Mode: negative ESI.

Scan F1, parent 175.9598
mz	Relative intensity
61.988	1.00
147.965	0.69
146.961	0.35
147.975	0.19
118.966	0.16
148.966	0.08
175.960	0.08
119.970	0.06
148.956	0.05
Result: Reads as inorganic or metal-containing ion. The spectrum may be mixed. Retention time: 0.7 min. Energy setting: 30.

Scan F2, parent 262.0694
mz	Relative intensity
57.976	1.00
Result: Best ion formula, uncertain: C9H16N3O2S2-. Retention time: 0.9 min. Energy setting: 30.
Peaks:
- m/z 57.976 CNS-

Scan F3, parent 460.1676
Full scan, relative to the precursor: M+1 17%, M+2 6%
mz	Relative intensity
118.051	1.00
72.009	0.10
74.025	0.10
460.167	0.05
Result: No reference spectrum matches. Candidate ion formulas, none certain: C16H30NO14- (81% of fragment height); C29H22N3O3- (87% of fragment height). Under C16H30NO14-: fragment formulas: 118.051 C4H8NO3-, 74.025 C2H4NO2-, 72.009 C2H2NO2-. Retention time: 0.8 min. Energy setting: 30.

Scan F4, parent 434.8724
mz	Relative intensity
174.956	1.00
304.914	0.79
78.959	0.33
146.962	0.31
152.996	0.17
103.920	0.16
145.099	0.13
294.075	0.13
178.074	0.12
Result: Reads as inorganic or metal-containing ion. Retention time: 0.7 min. Energy setting: 30.

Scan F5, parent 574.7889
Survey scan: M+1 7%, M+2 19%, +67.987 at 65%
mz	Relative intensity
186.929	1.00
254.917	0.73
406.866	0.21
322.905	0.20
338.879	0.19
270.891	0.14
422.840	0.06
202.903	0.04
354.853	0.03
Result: Reads as inorganic or metal-containing ion. Retention time: 0.7 min. Energy setting: 30.

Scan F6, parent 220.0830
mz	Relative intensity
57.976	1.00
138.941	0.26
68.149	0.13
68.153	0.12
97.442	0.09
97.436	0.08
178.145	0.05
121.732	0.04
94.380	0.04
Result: Best ion formula, uncertain: C8H14NO6-. Much of the strong signal is not assigned to this ion. Retention time: 0.8 min. Energy setting: 30.

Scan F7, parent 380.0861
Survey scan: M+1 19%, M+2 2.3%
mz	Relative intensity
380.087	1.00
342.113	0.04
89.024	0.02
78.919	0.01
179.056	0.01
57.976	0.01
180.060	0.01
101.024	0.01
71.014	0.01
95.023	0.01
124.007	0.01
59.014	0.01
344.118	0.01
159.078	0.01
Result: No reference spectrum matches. No formula scored well. Retention time: 0.8 min. Energy setting: 30.

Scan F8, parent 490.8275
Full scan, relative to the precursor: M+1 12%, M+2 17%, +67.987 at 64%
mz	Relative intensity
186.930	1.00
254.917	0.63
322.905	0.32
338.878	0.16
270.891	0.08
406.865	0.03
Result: Reads as inorganic or metal-containing ion. Retention time: 0.7 min. Energy setting: 30.

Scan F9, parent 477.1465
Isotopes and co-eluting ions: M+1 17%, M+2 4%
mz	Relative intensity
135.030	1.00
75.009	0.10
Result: Best ion formula, uncertain: C16H29O16-. Retention time: 0.8 min. Energy setting: 30.
Peaks:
- m/z 135.030 C4H7O5-
- m/z 75.009 C2H3O3-

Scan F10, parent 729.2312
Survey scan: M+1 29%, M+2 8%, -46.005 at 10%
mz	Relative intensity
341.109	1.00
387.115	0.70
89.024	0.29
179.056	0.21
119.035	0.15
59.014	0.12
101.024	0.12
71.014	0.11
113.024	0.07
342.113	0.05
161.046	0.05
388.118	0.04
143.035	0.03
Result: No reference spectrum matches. Candidate ion formulas, none certain: C38H37N2O13- (100% of fragment height). Retention time: 0.8 min. Energy setting: 30.

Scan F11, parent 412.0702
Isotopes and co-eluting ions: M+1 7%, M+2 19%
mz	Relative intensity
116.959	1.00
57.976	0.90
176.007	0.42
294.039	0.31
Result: Reads as inorganic or metal-containing ion. Retention time: 0.9 min. Energy setting: 30.

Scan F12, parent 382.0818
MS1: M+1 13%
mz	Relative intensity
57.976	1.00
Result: Reads as inorganic or metal-containing ion. Retention time: 0.9 min. Energy setting: 30.

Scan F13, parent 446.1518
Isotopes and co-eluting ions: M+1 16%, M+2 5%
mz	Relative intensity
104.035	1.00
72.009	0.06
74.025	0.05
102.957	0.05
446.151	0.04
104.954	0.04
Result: Best ion formula, uncertain: C15H28NO14-. Retention time: 0.8 min. Energy setting: 30.
Peaks:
- m/z 446.151 C15H28NO14- (precursor)
- m/z 104.035 C3H6NO3-
- m/z 74.025 C2H4NO2-
- m/z 72.009 C2H2NO2-

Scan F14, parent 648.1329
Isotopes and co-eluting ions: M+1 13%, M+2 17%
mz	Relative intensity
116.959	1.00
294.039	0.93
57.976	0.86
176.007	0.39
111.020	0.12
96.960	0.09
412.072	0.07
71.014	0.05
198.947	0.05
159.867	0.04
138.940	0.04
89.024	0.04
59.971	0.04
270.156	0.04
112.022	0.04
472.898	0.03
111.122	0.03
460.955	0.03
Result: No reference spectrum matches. Candidate ion formulas, none certain: C28H30N3O11S2- (83% of fragment height). Retention time: 0.9 min. Energy setting: 30.

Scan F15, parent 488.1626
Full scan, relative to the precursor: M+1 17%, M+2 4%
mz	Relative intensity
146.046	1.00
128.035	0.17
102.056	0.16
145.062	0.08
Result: Best ion formula, uncertain: C17H30NO15-. Another ion of the same compound would help confirm this. Retention time: 0.8 min. Energy setting: 30.
Peaks:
- m/z 146.046 C5H8NO4-
- m/z 128.035 C5H6NO3-
- m/z 102.056 C4H8NO2-

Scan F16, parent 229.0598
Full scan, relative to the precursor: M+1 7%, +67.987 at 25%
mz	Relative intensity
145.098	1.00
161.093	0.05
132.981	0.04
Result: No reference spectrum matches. No formula scored well. Retention time: 0.7 min. Energy setting: 30.

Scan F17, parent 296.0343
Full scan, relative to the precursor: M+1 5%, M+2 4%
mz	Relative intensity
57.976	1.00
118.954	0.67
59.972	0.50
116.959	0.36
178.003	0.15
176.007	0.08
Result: Reads as inorganic or metal-containing ion. Retention time: 0.9 min. Energy setting: 30.

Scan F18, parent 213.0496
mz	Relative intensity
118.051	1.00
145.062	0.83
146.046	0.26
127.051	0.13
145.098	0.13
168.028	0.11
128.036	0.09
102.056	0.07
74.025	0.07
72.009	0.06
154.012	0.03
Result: [M-H+HCOONa]- of C5H10N2O3, probably Glutamine, NC(=O)CCC(N)C(=O)O. Likely class: Carboxylic acids and derivatives. Another ion of the same compound would help confirm this. The spectrum may be mixed. Retention time: 0.8 min. Energy setting: 30.
Peaks:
- m/z 168.028 C5H7NNaO4- (loss of CH3NO)
- m/z 146.046 C5H8NO4- (loss of CH2NNaO)
- m/z 145.062 C5H9N2O3- (loss of CHNaO2)
- m/z 128.036 C5H6NO3- (loss of CH4NNaO2)
- m/z 127.051 C5H7N2O2- from *C(=O)C(N)CCC(N)=O
- m/z 118.051 C4H8NO3- (loss of C2H2NNaO2)
- m/z 102.056 C4H8NO2- from *CCC(N)C(=O)O
- m/z 74.025 C2H4NO2- glycinate
- m/z 72.009 C2H2NO2-

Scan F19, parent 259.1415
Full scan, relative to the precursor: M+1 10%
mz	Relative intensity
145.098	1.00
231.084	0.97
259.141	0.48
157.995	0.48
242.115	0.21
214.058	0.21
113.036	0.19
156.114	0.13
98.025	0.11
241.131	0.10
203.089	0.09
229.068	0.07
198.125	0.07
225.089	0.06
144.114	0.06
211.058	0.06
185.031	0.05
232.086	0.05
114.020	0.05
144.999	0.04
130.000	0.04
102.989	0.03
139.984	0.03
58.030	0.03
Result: [M-H]- of C10H20N4O4; a weak lead is Asparaginyl-Lysine, NCCCCC(NC(=O)C(N)CC(N)=O)C(=O)O or something close to it. Retention time: 0.7 min. Energy setting: 30.

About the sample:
Mass spectrometer: Thermo Scientific Q Exactive Plus
